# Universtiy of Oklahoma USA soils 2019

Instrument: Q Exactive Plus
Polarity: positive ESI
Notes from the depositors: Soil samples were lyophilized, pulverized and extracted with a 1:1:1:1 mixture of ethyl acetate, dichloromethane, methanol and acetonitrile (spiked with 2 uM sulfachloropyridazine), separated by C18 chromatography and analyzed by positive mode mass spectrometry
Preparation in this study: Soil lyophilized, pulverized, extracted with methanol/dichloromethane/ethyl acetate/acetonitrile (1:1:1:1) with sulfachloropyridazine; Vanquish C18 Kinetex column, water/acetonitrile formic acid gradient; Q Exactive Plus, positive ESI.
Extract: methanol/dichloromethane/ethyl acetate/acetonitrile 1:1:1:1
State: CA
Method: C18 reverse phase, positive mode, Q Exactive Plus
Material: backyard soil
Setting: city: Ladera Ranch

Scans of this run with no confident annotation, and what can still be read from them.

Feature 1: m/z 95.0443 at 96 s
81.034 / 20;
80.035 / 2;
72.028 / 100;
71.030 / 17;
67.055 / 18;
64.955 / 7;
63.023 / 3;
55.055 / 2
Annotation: No confident match or formula.

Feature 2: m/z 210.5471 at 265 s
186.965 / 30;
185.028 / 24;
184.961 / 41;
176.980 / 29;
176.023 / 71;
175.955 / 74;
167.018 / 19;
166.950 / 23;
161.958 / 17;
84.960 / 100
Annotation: Likely inorganic or metal-containing ion.

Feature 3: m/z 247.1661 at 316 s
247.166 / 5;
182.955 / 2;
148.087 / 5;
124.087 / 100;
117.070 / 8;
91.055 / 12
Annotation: Possibly a dimer of the ion at 124.087. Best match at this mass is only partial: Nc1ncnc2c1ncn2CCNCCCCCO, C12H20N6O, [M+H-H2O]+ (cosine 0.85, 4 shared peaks). Formula candidates: C12H19N6+ (score 0.34, explains 62%). Fragments with one fitting formula: 124.087 C6H10N3+.

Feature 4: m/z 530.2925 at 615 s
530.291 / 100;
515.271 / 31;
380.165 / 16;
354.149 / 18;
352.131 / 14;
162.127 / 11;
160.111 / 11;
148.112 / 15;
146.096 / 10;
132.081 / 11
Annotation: Fragments with one fitting formula: 148.112 C10H14N+, 132.081 C9H10N+.
